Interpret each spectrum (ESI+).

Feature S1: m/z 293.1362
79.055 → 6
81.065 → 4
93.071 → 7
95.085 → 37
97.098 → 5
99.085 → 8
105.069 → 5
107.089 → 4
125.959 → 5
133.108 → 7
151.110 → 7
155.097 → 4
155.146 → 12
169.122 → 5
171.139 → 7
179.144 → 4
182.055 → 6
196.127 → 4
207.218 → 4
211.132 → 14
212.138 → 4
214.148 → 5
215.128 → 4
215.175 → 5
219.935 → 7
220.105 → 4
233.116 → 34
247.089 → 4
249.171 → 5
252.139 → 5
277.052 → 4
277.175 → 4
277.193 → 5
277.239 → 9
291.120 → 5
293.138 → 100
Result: Small ions: 169.122 C10H17O2+, 95.085 C7H11+. Eluted at 255 s.

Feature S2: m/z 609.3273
89.061 → 4
121.100 → 4
127.049 → 4
148.076 → 48 "C9H10NO+"
150.090 → 12 "C9H12NO+"
161.136 → 5
166.086 → 100 "C9H12NO2+"
167.087 → 8
168.100 → 18 "C7H12N4O+•"
174.058 → 4
180.102 → 7 "C10H14NO2+"
211.130 → 4
216.102 → 4
234.165 → 4
255.143 → 4
273.163 → 7 "C21H21+"
275.170 → 4 "C11H23N4O4+"
291.171 → 67
292.175 → 12
293.184 → 16
294.181 → 4 "C15H24N3O3+"
299.140 → 6
300.152 → 6
303.183 → 5
309.171 → 6 "C18H21N4O+"
313.152 → 4
341.157 → 7
357.139 → 5 "C14H21N4O7+"
464.215 → 10
465.237 → 5 "C27H33N2O5+"
481.210 → 4
482.227 → 7 "C26H32N3O6+"
483.220 → 4
589.305 → 12
607.320 → 27
609.330 → 21 "precursor"
Result: Ion C33H45N4O7+, likely [M+H]+ of C33H44N4O7; structure open. Eluted at 254 s.

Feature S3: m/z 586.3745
80.053 → 9
87.044 → 16 "C4H7O2+"
89.059 → 44
102.066 → 15
124.079 → 8
131.065 → 6
133.086 → 100
134.091 → 8
135.093 → 6
146.094 → 12
155.101 → 11
155.186 → 7
166.091 → 8
177.108 → 31
188.106 → 13 "C12H14NO+"
190.118 → 8
199.132 → 67 "C11H19O3+"
200.139 → 7
212.129 → 6 "C11H18NO3+"
219.121 → 6
221.142 → 16 "C13H19NO2+•"
229.143 → 6 "C12H21O4+"
254.140 → 6
283.176 → 7
287.173 → 6
314.877 → 10
315.201 → 6
319.188 → 7
334.194 → 6
439.249 → 6 "C27H35O5+"
464.232 → 11
465.222 → 6
551.349 → 8
558.014 → 7
584.343 → 7
586.379 → 30 "precursor"
Result: Best ion formula, uncertain: C34H52NO7+. The call may need more than this one scan. Eluted at 248 s.

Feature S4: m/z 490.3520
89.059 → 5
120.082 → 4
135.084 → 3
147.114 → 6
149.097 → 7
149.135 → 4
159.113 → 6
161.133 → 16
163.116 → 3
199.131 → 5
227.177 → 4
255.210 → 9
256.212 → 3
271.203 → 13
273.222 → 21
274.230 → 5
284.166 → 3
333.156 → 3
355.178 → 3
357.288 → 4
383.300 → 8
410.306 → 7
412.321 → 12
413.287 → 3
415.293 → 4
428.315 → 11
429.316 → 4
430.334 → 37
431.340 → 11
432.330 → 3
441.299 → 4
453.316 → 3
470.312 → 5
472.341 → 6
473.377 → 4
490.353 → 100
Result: Ion formula C29H48NO5+; adduct and structure open. A better scan would help confirm this. Eluted at 256 s.

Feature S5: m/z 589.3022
87.043 → 6 "C4H7O2+"
89.060 → 7
133.082 → 8
177.110 → 10
189.046 → 3
199.132 → 15 "C11H19O3+"
210.120 → 3
211.125 → 5
221.142 → 5
253.134 → 3 "C16H17N2O+"
255.134 → 5 "C12H19N2O4+"
273.124 → 4
295.695 → 5
299.137 → 8
318.161 → 6 "C22H22O2+•"
333.184 → 13 "C23H25O2+"
346.190 → 21 "C22H24N3O+"
347.193 → 9
348.200 → 11
349.196 → 4
406.212 → 11 "C24H28N3O3+"
407.208 → 3
421.236 → 13 "C27H33O4+"
422.236 → 4
447.233 → 3
450.204 → 4
464.221 → 44 "C31H30NO3+"
465.230 → 19 "C31H31NO3+•"
466.175 → 3
466.235 → 33
527.300 → 3 "C32H39N4O3+ (CH2O3 lost)"
586.301 → 3
586.390 → 4
587.288 → 4
587.374 → 4
589.302 → 100 "precursor"
Result: Ion C33H41N4O6+, likely [M+H]+ of C33H40N4O6; structure open. A better scan would help confirm this. Eluted at 252 s.

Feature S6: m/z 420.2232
81.068 → 15
93.068 → 11
99.040 → 9
111.080 → 17 "C7H11O+"
117.092 → 12 "C6H13O2+"
121.104 → 22
125.095 → 19 "C8H13O+"
133.085 → 16 "C6H13O3+"
135.112 → 9
145.101 → 43 "C11H13+"
149.093 → 9
155.069 → 9
163.112 → 81 "C11H15O+"
165.092 → 10
166.096 → 9
181.124 → 11
189.113 → 15
190.104 → 15
204.105 → 14
215.171 → 10
223.134 → 16 "C16H17N+•"
223.176 → 10
241.129 → 11
250.213 → 13
252.143 → 10 "C10H22NO6+"
254.143 → 10
268.134 → 13
283.154 → 100 "C15H23O5+"
284.164 → 19 "C18H22NO2+"
285.166 → 24
321.202 → 9
343.174 → 69 "C17H27O7+ (C2H7NO2 lost)"
344.182 → 20 "C17H28O7+•"
367.232 → 10
369.269 → 14
405.273 → 10
Result: Best ion formula, uncertain: C19H34NO9+. Eluted at 248 s.

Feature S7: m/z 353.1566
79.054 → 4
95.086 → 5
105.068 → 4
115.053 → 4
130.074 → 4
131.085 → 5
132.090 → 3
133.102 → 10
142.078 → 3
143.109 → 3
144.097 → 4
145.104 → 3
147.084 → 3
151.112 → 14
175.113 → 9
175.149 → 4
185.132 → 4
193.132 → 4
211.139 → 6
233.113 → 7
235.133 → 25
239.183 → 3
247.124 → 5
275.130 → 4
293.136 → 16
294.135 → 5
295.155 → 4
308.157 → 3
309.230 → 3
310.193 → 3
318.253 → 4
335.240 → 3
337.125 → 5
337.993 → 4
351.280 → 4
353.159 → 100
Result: Precursor loses C2H4O2 to 293.136. Small ions: 79.054 C6H7+. Eluted at 257 s.

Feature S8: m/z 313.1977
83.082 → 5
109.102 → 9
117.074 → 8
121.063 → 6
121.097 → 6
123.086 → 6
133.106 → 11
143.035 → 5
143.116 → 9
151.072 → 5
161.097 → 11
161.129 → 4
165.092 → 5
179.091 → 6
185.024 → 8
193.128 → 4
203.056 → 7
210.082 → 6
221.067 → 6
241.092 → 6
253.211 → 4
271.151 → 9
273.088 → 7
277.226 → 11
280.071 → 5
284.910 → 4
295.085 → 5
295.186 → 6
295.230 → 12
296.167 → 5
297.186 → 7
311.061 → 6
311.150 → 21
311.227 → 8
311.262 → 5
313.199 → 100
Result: Precursor loses H2O to 295.186, C3H6 to 271.151. Small ions: 121.097 C4H13N2O2+. Eluted at 253 s.

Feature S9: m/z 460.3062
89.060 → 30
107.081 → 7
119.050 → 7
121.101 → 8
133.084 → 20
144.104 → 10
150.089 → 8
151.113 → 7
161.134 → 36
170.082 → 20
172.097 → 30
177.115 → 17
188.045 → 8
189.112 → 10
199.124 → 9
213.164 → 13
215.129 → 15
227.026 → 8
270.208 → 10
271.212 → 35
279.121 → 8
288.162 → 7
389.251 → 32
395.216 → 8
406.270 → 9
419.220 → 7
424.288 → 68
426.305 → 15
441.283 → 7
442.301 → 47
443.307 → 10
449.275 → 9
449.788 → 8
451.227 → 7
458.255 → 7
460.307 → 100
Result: Best ion formula, uncertain: C27H42NO5+. Eluted at 248 s.

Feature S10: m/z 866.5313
89.059 → 34 "C4H9O2+"
123.117 → 7 "C9H15+"
137.062 → 10
147.090 → 8
162.100 → 6
164.159 → 7
171.118 → 7
179.084 → 7
203.144 → 7
209.158 → 9
215.075 → 6 "C6H15O8+"
215.128 → 100 "C11H19O4+"
216.076 → 7
216.132 → 11
229.127 → 7
241.131 → 7
259.153 → 15
270.161 → 6
279.111 → 7
303.174 → 31 "C22H23O+"
347.203 → 7
391.244 → 7
491.285 → 6
499.236 → 10
533.342 → 7
535.389 → 7
586.304 → 6
653.366 → 6
699.292 → 7
723.666 → 10
831.495 → 7 "C39H75O18+ (H2O + NH3 lost)"
849.462 → 7
852.723 → 6
856.381 → 9
864.615 → 8
866.535 → 32 "precursor"
Result: Ion C39H80NO19+, likely [M+NH4]+ of C39H76O19; structure open. A better scan would help confirm this. Eluted at 247 s.
Ranked candidates for C39H76O19 [M+NH4]+: O=C(O)CCCCCCCC(=O)OCCOCCOCCOCCOCCOCCOCCOCCOCCOCCOCCOCCOCCOCCOCCO (in silico): 0.17; something else: 0.83

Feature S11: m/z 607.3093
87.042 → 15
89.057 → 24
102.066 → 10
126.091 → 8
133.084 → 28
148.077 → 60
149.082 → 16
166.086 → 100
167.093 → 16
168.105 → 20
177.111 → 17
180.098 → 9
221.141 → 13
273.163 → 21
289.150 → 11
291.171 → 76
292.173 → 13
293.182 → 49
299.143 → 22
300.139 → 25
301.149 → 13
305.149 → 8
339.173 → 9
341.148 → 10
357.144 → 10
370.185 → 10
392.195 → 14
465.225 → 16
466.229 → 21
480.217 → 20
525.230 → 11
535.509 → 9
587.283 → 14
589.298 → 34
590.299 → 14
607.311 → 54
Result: Precursor loses H2O to 589.298. Small ions: 166.086 C9H12NO2+, 126.091 C7H12NO+, 102.066 C3H8N3O+. Eluted at 253 s.

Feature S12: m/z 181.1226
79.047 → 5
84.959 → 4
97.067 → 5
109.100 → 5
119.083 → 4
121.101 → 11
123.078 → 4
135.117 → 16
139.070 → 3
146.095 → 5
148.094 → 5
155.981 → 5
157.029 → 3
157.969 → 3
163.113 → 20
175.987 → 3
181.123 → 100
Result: Ion C11H17O2+, likely [M+H]+ of C11H16O2; structure open. Eluted at 252 s.

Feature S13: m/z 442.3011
81.066 → 3
117.092 → 3
121.100 → 6
124.076 → 3
133.086 → 12 "C6H13O3+"
143.107 → 100 "C8H15O2+"
149.024 → 3
161.136 → 4
171.117 → 6 "C13H15+"
173.116 → 3
177.110 → 3
190.132 → 3
196.079 → 4
216.144 → 5
221.139 → 3
224.112 → 3
226.126 → 4
230.981 → 3
237.147 → 3
239.157 → 3
253.151 → 3
255.059 → 4
257.120 → 4
259.071 → 3
282.775 → 3
306.066 → 3
320.848 → 3
363.225 → 4
389.221 → 3
402.224 → 3
425.274 → 26 "C20H41O9+ (NH3 lost)"
426.296 → 11
426.337 → 5
440.179 → 5
440.235 → 5
442.301 → 28 "precursor"
Result: Best ion formula, uncertain: C20H44NO9+. This ion alone may not settle the call. Eluted at 255 s.

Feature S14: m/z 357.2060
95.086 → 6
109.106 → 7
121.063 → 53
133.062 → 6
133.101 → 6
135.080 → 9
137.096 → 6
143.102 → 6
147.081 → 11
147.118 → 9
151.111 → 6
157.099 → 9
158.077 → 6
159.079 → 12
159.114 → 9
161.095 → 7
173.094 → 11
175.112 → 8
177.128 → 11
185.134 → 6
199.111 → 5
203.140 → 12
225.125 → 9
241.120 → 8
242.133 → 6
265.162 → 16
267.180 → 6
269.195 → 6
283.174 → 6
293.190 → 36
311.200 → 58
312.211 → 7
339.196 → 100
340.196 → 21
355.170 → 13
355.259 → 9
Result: Ion formula C22H29O4+; adduct and structure open. A better scan would help confirm this. Eluted at 248 s.

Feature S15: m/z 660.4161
87.044 → 8 "C4H7O2+"
89.057 → 14
105.046 → 10
119.093 → 8
124.088 → 8
133.086 → 24 "C6H13O3+"
139.114 → 12
166.085 → 9 "C9H12NO2+"
177.113 → 12 "C8H17O4+"
188.069 → 9
194.924 → 8
211.134 → 14 "C12H19O3+"
215.131 → 8
221.143 → 15
229.143 → 100 "C12H21O4+"
230.147 → 23
239.149 → 8 "C10H23O6+"
274.183 → 12
317.193 → 12
344.217 → 8
351.086 → 8
367.197 → 8 "C16H31O9+"
388.154 → 8
469.798 → 9
522.677 → 9
625.381 → 13
631.664 → 8
633.315 → 9
642.141 → 8
643.388 → 14 "C30H59O14+ (NH3 lost)"
657.315 → 13
657.374 → 14
658.021 → 9
658.242 → 8
658.359 → 13
660.413 → 72 "precursor"
Result: Best ion formula, uncertain: C30H62NO14+. A better scan would help confirm this. Eluted at 251 s.

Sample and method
Organism or sample type: Homo sapiens
MS platform: maXis
Study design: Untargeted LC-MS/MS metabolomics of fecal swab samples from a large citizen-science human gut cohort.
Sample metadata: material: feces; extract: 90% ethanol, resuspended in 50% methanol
Dataset: AmericanGut3K dataset
